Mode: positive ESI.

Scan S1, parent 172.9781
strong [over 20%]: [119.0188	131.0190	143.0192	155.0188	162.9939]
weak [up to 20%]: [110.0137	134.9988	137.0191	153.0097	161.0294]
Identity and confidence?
Unassigned. Observed at 0.2 min.

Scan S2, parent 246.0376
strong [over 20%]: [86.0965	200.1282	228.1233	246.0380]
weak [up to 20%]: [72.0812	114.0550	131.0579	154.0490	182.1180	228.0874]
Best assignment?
No annotation. Observed at 0.4 min.

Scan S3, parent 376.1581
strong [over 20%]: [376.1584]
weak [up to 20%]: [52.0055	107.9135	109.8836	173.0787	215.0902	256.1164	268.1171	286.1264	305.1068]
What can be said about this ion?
Tentative composition C14H27NNaO9+. Another ion of the same compound would help confirm this. Observed at 0.5 min.
Peak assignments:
- 173.0787: C6H14NaO4+
- 256.1164: C10H19NNaO5+
- 268.1171: C13H18NO5+
- 286.1264: C11H21NNaO6+ (C3H6O3 lost)
- 376.1584: C14H27NNaO9+ precursor

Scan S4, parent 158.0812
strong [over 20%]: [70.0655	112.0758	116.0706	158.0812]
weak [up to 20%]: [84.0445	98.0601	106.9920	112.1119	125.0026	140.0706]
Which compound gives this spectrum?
[M+H]+ of C7H11NO3, probably N-acetylproline, CC(=O)N1CCCC1C(=O)O. Likely class: Carboxylic acids and derivatives. Observed at 0.5 min.
Peak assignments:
- 70.0655: C4H8N+ pyrrolinium (proline/pyrrolidine immonium)
- 84.0445: C4H6NO+ (C3H6O2 lost)
- 98.0601: C5H8NO+ (C2H4O2 lost)
- 112.0758: C6H10NO+ (CH2O2 lost)
- 116.0706: C5H10NO2+ (C2H2O lost)
- 140.0706: C7H10NO2+ (H2O lost)
- 158.0812: C7H12NO3+ precursor
Structure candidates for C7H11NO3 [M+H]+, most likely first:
- 0.83 N-acetylproline, CC(=O)N1CCCC1C(=O)O
- 0.17 not listed

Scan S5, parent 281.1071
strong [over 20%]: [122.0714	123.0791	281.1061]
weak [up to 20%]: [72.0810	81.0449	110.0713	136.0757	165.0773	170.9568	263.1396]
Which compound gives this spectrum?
Tentatively Cc1ncc(Cn2c(C)c(CCO)sc2=O)c(N)n1 (C12H16N4O2S, [M+H]+). Observed at 0.6 min.
Peak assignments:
- 72.0810: C4H10N+
- 81.0449: C4H5N2+
- 122.0714: C6H8N3+
- 123.0791: C6H9N3+•
- 136.0757: C8H10NO+
- 165.0773: C7H9N4O+
- 281.1061: C12H17N4O2S+ precursor
Structure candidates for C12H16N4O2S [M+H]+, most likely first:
- 0.64 Cc1ncc(Cn2c(C)c(CCO)sc2=O)c(N)n1
- 0.36 not listed

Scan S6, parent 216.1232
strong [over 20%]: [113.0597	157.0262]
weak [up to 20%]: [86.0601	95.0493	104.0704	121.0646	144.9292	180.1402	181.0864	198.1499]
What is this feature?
Tentative composition C10H18NO4+. Observed at 1.0 min.

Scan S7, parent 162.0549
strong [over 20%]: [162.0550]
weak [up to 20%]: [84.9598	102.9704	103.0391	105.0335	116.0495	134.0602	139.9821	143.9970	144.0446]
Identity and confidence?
Tentative composition C9H8NO2+. Observed at 1.3 min.

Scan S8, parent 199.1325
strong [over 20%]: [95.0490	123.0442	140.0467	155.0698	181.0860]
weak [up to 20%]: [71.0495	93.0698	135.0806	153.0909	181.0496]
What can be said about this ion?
Ion C11H19O3+, likely [M+H]+ of C11H18O3; structure open. Observed at 1.4 min.

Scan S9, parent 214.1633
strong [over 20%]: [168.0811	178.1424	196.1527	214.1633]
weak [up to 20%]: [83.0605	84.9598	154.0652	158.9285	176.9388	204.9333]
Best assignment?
Neutral losses: H2O to 196.1527, 2 H2O to 178.1424. Observed at 1.9 min.

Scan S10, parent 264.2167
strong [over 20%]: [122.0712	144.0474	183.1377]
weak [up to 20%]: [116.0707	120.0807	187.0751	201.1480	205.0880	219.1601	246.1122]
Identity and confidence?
By mass alone: 122.0712 C6H8N3+. Observed at 2.1 min.

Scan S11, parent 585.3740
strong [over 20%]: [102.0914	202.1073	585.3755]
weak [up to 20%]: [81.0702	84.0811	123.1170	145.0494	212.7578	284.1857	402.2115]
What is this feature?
Tentative composition C30H53N2O9+. Observed at 2.3 min.
Peak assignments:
- 81.0702: C6H9+
- 84.0811: C5H10N+
- 102.0914: C5H12NO+
- 123.1170: C9H15+
- 145.0494: C6H9O4+
- 202.1073: C9H16NO4+
- 284.1857: C15H26NO4+
- 402.2115: C19H32NO8+
- 585.3755: C30H53N2O9+ precursor
Structure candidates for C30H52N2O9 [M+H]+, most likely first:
- 0.10 CC1(C)CC(OC(=O)CCC(=O)OC2CC(C)(C)N(CCOC(=O)CCC(=O)O)C(C)(C)C2)CC(C)(C)N1CCO (in silico)
- 0.90 not listed

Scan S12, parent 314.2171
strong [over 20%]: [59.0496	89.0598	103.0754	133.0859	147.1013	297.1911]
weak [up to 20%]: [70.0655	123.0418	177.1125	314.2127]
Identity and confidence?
[M+NH4]+ of C13H28O7, probably hexaethylene glycol monomethyl ether, COCCOCCOCCOCCOCCOCCO. Likely class: Organooxygen compounds. Observed at 2.3 min.
Peak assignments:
- 59.0496: C3H7O+
- 89.0598: C4H9O2+
- 103.0754: C5H11O2+
- 133.0859: C6H13O3+
- 147.1013: C7H15O3+
- 297.1911: C13H29O7+ (NH3 lost)
Structure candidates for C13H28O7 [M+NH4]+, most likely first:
- 0.78 hexaethylene glycol monomethyl ether, COCCOCCOCCOCCOCCOCCO
- 0.22 not listed

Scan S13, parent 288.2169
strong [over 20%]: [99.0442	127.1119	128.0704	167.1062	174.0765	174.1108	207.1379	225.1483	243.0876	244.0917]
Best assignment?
Tentative composition C15H30NO4+. Observed at 2.5 min.

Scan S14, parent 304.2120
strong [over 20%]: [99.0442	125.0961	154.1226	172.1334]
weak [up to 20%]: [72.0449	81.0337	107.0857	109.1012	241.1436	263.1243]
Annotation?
A weak lead: CAR 8:0;O, C15H29NO5, [M+H]+. A better scan would help confirm this. Observed at 2.6 min.
Peak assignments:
- 72.0449: C3H6NO+
- 81.0337: C5H5O+
- 99.0442: C5H7O2+
- 107.0857: C8H11+
- 109.1012: C8H13+
- 125.0961: C8H13O+
- 154.1226: C9H16NO+
- 172.1334: C9H18NO2+
- 241.1436: C13H21O4+ (C2H9NO lost)

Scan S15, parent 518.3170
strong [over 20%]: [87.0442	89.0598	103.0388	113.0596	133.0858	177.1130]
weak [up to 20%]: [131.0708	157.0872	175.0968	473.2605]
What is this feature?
Ion C22H48NO12+, likely [M+NH4]+ of C22H44O12; structure open. Likely class: Carboxylic acids and derivatives. Observed at 2.6 min.
Peak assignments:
- 87.0442: C4H7O2+
- 89.0598: C4H9O2+
- 103.0388: C4H7O3+
- 113.0596: C6H9O2+
- 131.0708: C6H11O3+
- 133.0858: C6H13O3+
- 175.0968: C8H15O4+
- 177.1130: C8H17O4+
- 473.2605: C20H41O12+ (C2H7N lost)
Structure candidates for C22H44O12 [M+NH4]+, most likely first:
- 0.20 CCOC(=O)COCCOCCOCCOCCOCCOCCOCCOCCOCCO (in silico)
- 0.03 COC(=O)CCOCCOCCOCCOCCOCCOCCOCCOCCOCCO
- 0.77 not listed

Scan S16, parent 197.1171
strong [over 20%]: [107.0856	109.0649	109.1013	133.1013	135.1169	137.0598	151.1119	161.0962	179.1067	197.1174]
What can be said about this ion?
[M+H]+ of C11H16O3, probably Loliolide, CC1(C)CC(O)CC2(C)OC(=O)C=C12. Likely class: Benzofurans. Observed at 2.7 min.
Peak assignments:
- 107.0856: C8H11+ (C3H6O3 lost)
- 109.0649: C7H9O+ (C4H8O2 lost)
- 109.1013: C8H13+ (C3H4O3 lost)
- 133.1013: C10H13+ (CH2O2 + H2O lost)
- 135.1169: C10H15+ (CH2O3 lost)
- 137.0598: C8H9O2+ (C3H8O lost)
- 151.1119: C10H15O+ (CH2O2 lost)
- 161.0962: C11H13O+ (2 H2O lost)
- 179.1067: C11H15O2+ (H2O lost)
- 197.1174: C11H17O3+ precursor
Structure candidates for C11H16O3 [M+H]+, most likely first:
- 0.82 Loliolide, CC1(C)CC(O)CC2(C)OC(=O)C=C12
- 0.18 not listed

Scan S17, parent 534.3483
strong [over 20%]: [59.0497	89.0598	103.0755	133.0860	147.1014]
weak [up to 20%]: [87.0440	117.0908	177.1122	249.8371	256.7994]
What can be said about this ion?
[M+NH4]+ of C23H48O12, probably COCCOCCOCCOCCOCCOCCOCCOCCOCCOCCOCCO. Likely class: Organooxygen compounds. Observed at 2.9 min.
Peak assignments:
- 59.0497: C3H7O+
- 87.0440: C4H7O2+
- 89.0598: C4H9O2+
- 103.0755: C5H11O2+
- 117.0908: C6H13O2+
- 133.0860: C6H13O3+
- 147.1014: C7H15O3+
- 177.1122: C8H17O4+
Structure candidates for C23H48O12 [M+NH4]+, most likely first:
- 0.72 COCCOCCOCCOCCOCCOCCOCCOCCOCCOCCOCCO
- 0.28 not listed

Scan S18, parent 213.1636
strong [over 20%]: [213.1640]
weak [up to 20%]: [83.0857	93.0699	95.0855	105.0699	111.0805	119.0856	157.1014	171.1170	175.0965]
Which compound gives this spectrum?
Tentative composition C16H21+. Observed at 3.7 min.
Peak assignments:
- 83.0857: C6H11+
- 93.0699: C7H9+
- 95.0855: C7H11+
- 105.0699: C8H9+
- 119.0856: C9H11+ (C7H10 lost)
- 157.1014: C12H13+ (C4H8 lost)
- 171.1170: C13H15+ (C3H6 lost)
- 213.1640: C16H21+ precursor

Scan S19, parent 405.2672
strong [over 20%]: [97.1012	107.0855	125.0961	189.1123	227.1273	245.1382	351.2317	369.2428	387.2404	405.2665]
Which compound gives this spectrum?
By mass alone: 125.0961 C8H13O+, 107.0855 C8H11+, 97.1012 C7H13+. Observed at 3.8 min.

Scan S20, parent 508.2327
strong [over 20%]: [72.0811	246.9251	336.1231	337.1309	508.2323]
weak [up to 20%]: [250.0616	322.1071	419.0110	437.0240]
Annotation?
Formula candidates: C29H34NO7+, score 0.67. Top candidate: [M+H]+ of C29H33NO7. Assuming C29H34NO7+: assigned ions: 336.1231 C20H18NO4+, 322.1071 C19H16NO4+, 72.0811 C4H10N+. Observed at 4.1 min.

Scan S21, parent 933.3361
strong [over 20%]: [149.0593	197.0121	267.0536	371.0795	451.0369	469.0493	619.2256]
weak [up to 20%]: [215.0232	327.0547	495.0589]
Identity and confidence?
Not annotated. Observed at 4.9 min.

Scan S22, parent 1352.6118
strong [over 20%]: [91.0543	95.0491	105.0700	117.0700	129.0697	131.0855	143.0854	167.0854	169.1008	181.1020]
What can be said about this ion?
By mass alone: 169.1008 C13H13+, 143.0854 C11H11+, 131.0855 C10H11+, 129.0697 C10H9+, 117.0700 C9H9+, 105.0700 C8H9+, 95.0491 C6H7O+, 91.0543 C7H7+. Possible markers: 91.0543 (benzyl or tropylium). Observed at 5.2 min.

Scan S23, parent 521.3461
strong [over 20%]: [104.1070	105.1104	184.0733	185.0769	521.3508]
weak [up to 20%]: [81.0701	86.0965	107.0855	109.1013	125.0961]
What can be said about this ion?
By mass alone: 125.0961 C8H13O+, 109.1013 C8H13+, 107.0855 C8H11+, 104.1070 C5H14NO+, 86.0965 C5H12N+, 81.0701 C6H9+. Possible markers: 104.1070 (choline). Observed at 5.2 min.

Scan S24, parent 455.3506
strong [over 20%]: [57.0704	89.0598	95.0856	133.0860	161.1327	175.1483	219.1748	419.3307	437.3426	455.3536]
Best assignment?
Ion C30H47O3+, likely [M+H]+ of C30H46O3; structure open. Observed at 5.9 min.
Peak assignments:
- 57.0704: C4H9+
- 95.0856: C7H11+
- 161.1327: C12H17+
- 175.1483: C13H19+
- 219.1748: C15H23O+
- 419.3307: C30H43O+ (2 H2O lost)
- 437.3426: C30H45O2+ (H2O lost)
- 455.3536: C30H47O3+ precursor
Structure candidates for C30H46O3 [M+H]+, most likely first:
- 0.07 CC1(C)CCC23CCC4(C)C(CCC5C6(C)C(=O)CC(=O)C(C)(C)C6CCC54C)C2C1OC3
- 0.03 Anwuweizonic acid, CC(=CCCC(C)C1CCC2(C)C3=C(CCC12C)C1(C)CCC(=O)C(C)(C)C1CC3)C(=O)O
- 0.90 not listed

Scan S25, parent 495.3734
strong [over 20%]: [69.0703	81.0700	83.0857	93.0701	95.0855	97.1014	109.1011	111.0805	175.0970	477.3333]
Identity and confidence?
By mass alone: 111.0805 C7H11O+, 109.1011 C8H13+, 97.1014 C7H13+, 95.0855 C7H11+, 93.0701 C7H9+, 83.0857 C6H11+, 81.0700 C6H9+, 69.0703 C5H9+. Observed at 6.8 min.

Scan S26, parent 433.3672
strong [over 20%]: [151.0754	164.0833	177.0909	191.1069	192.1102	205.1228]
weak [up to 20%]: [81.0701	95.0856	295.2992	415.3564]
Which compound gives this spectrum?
Tentative composition C28H49O3+. Observed at 7.3 min.
Peak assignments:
- 81.0701: C6H9+
- 95.0856: C7H11+
- 151.0754: C9H11O2+
- 164.0833: C10H12O2+•
- 177.0909: C11H13O2+
- 191.1069: C12H15O2+
- 205.1228: C13H17O2+
- 295.2992: C20H39O+
- 415.3564: C28H47O2+ (H2O lost)
Structure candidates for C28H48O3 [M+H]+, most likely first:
- 0.10 13'-Hydroxy-gamma-tocopherol, Cc1c(O)cc2c(c1C)OC(C)(CCCC(C)CCCC(C)CCCC(C)CO)CC2
- 0.03 Cc1c(O)cc2c(c1C)OC(C)(CCCC(C)CCCC(C)CCCC(C)C)C(O)C2 (in silico)
- 0.03 Cc1cc(O)c(C)c2c1OC(C)(CCCC(C)CCCC(C)CCCC(C)CO)CC2 (in silico)
- 0.84 not listed

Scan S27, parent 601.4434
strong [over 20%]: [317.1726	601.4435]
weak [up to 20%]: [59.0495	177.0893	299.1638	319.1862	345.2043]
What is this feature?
Tentative composition C32H66KO7+. Another ion of the same compound would help confirm this. Observed at 7.5 min.
Peak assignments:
- 59.0495: C3H7O+
- 317.1726: C14H30KO5+
- 345.2043: C16H34KO5+
- 601.4435: C32H66KO7+ precursor

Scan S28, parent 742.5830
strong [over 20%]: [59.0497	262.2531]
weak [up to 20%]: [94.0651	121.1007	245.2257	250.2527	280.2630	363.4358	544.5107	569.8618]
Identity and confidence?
Ion C42H80NO9+, likely [M+H]+ of C42H79NO9; structure open. Likely class: Sphingolipids. Observed at 7.8 min.
Peak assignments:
- 59.0497: C3H7O+
- 94.0651: C6H8N+
- 121.1007: C9H13+
- 245.2257: C18H29+
- 250.2527: C17H32N+
- 262.2531: C18H32N+
- 280.2630: C18H34NO+
- 544.5107: C36H66NO2+

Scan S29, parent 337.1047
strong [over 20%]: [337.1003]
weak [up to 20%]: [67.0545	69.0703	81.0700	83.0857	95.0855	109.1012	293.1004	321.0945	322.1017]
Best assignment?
By mass alone: 109.1012 C8H13+, 95.0855 C7H11+, 83.0857 C6H11+, 81.0700 C6H9+, 69.0703 C5H9+, 67.0545 C5H7+. Observed at 8.6 min.

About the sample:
Species: Homo sapiens
MS platform: Q Exactive
Clinical group: Staphylococcus aureus device infection
Material: feces swab
Treatment: bacteriophage therapy with antibiotics
Time: day 20
Extract: ethanol-water (9:1)
Method: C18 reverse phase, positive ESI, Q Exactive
Data set: Bacteriophage
